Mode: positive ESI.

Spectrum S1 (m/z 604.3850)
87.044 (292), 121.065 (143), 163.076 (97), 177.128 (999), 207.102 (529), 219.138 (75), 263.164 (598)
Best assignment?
Likely Cc1cc(CCC(=O)OCCOCCOCCOC(=O)CCc2cc(C)c(O)c(C(C)(C)C)c2)cc(C(C)(C)C)c1O (C34H50O8, [M+NH4]+). Likely class: Benzene and substituted derivatives. Confidence 0.85. Retention time: 656 s.
Possible structures for C34H50O8 [M+NH4]+ (probability): 0.85 Cc1cc(CCC(=O)OCCOCCOCCOC(=O)CCc2cc(C)c(O)c(C(C)(C)C)c2)cc(C(C)(C)C)c1O; 0.15 not listed
Fragment ions: 263.164 = C16H23O3+; 219.138 = C14H19O2+; 207.102 = C12H15O3+; 177.128 = C12H17O+; 163.076 = C10H11O2+; 121.065 = C8H9O+; 87.044 = C4H7O2+

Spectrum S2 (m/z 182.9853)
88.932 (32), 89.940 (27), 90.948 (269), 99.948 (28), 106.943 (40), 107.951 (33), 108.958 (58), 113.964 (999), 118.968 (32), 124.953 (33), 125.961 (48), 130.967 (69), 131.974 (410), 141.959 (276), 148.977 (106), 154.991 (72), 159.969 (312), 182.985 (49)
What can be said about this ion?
Probably not a sample metabolite as such: iron adduct ion, FeC5H7N2O2+. Confidence 0.91. Retention time: 646 s.

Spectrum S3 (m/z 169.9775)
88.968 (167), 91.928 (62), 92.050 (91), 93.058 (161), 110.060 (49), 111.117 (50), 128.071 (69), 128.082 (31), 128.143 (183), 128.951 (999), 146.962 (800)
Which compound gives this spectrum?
Likely inorganic or metal-containing ion. Confidence 0.80. Retention time: 635 s.

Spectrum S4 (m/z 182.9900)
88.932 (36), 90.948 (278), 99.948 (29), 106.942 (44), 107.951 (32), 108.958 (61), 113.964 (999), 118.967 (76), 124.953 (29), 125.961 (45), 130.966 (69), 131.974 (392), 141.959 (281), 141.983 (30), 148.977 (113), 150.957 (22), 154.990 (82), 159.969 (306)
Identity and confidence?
Likely inorganic or metal-containing ion. Confidence 0.80. Retention time: 657 s.

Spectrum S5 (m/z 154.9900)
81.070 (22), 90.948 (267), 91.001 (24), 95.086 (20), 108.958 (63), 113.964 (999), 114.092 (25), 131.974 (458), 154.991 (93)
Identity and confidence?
Probably not a sample metabolite as such: iron adduct ion, FeC4H7N2O+. Confidence 0.92. Retention time: 640 s.

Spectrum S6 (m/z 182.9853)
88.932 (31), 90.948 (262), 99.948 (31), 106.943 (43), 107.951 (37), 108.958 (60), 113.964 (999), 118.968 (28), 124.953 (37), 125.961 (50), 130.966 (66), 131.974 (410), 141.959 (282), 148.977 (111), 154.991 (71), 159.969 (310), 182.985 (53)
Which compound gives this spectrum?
Probably not a sample metabolite as such: iron adduct ion, FeC5H7N2O2+. Confidence 0.91. Retention time: 640 s.

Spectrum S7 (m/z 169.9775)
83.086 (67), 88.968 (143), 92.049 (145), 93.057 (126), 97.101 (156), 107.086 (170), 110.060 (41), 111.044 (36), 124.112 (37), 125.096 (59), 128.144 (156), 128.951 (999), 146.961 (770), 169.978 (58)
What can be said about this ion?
Likely inorganic or metal-containing ion. Confidence 0.80. Retention time: 621 s.

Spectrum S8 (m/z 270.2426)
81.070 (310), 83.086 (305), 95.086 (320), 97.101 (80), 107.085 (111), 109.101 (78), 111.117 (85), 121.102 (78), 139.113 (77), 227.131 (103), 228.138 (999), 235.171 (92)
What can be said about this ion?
Ion formula probably C16H32NO2+. Retention time: 626 s.

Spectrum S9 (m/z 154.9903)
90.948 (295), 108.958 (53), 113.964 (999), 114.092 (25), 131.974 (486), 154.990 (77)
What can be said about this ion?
Likely inorganic or metal-containing ion. Confidence 0.80. Retention time: 634 s.

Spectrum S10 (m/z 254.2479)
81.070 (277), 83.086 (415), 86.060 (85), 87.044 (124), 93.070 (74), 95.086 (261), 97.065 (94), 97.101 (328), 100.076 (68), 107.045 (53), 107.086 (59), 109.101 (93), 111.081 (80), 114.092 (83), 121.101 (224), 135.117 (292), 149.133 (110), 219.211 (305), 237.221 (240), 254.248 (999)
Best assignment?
Likely formula C16H31NO ([M+H]+, ion C16H32NO+). Confidence 0.78. Retention time: 653 s.
Fragment ions: 254.248 = precursor; 237.221 = C16H29O+ (loss of NH3); 219.211 = C16H27+ (loss of H2O + NH3); 135.117 = C10H15+; 121.101 = C9H13+; 114.092 = C6H12NO+; 111.081 = C7H11O+; 109.101 = C8H13+; 107.086 = C8H11+; 100.076 = C5H10NO+; 97.101 = C7H13+; 97.065 = C6H9O+; 95.086 = C7H11+; 93.070 = C7H9+; 86.060 = C4H8NO+; 83.086 = C6H11+; 81.070 = C6H9+

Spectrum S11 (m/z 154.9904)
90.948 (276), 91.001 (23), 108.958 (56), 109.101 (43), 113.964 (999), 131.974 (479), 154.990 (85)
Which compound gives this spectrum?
Probably not a sample metabolite as such: iron adduct ion, FeC4H7N2O+. Confidence 0.92. Retention time: 628 s.

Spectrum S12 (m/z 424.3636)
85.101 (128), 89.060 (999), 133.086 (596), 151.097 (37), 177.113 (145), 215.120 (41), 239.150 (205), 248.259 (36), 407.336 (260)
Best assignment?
Likely Laureth-5, CCCCCCCCCCCCOCCOCCOCCOCCOCCO or a close isomer (C22H46O6, [M+NH4]+). Likely class: Organooxygen compounds. Confidence 0.81. Retention time: 655 s.
Possible structures for C22H46O6 [M+NH4]+ (probability): 0.81 Laureth-5, CCCCCCCCCCCCOCCOCCOCCOCCOCCO; 0.19 not listed
Fragment ions: 407.336 = C22H47O6+ (loss of NH3); 239.150 = C10H23O6+; 85.101 = C6H13+

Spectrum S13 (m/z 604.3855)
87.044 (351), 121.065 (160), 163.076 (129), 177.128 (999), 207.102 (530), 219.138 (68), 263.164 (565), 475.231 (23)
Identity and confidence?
Likely Cc1cc(CCC(=O)OCCOCCOCCOC(=O)CCc2cc(C)c(O)c(C(C)(C)C)c2)cc(C(C)(C)C)c1O (C34H50O8, [M+NH4]+). Likely class: Benzene and substituted derivatives. Confidence 0.85. Retention time: 645 s.
Possible structures for C34H50O8 [M+NH4]+ (probability): 0.85 Cc1cc(CCC(=O)OCCOCCOCCOC(=O)CCc2cc(C)c(O)c(C(C)(C)C)c2)cc(C(C)(C)C)c1O; 0.15 not listed
Fragment ions: 263.164 = C16H23O3+; 219.138 = C14H19O2+; 207.102 = C12H15O3+; 177.128 = C12H17O+; 163.076 = C10H11O2+; 121.065 = C8H9O+; 87.044 = C4H7O2+

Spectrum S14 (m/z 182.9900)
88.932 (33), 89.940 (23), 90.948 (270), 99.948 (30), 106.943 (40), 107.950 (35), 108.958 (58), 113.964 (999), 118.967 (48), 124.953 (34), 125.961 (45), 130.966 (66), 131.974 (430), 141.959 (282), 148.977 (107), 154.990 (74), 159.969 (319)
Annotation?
Likely inorganic or metal-containing ion. Confidence 0.80. Retention time: 652 s.

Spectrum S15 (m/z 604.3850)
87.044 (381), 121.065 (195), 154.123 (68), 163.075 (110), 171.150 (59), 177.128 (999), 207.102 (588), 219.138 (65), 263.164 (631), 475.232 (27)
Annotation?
Likely Cc1cc(CCC(=O)OCCOCCOCCOC(=O)CCc2cc(C)c(O)c(C(C)(C)C)c2)cc(C(C)(C)C)c1O (C34H50O8, [M+NH4]+). Confidence 0.85. Retention time: 650 s.
Possible structures for C34H50O8 [M+NH4]+ (probability): 0.85 Cc1cc(CCC(=O)OCCOCCOCCOC(=O)CCc2cc(C)c(O)c(C(C)(C)C)c2)cc(C(C)(C)C)c1O; 0.15 not listed
Fragment ions: 263.164 = C16H23O3+; 219.138 = C14H19O2+; 207.102 = C12H15O3+; 177.128 = C12H17O+; 163.075 = C10H11O2+; 154.123 = C9H16NO+; 121.065 = C8H9O+; 87.044 = C4H7O2+

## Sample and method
Source given for the study: environmental samples
Acquired on: Q Exactive
Setting: coral reef, Moorea
Extract: solid-phase extraction (PPL)
Material: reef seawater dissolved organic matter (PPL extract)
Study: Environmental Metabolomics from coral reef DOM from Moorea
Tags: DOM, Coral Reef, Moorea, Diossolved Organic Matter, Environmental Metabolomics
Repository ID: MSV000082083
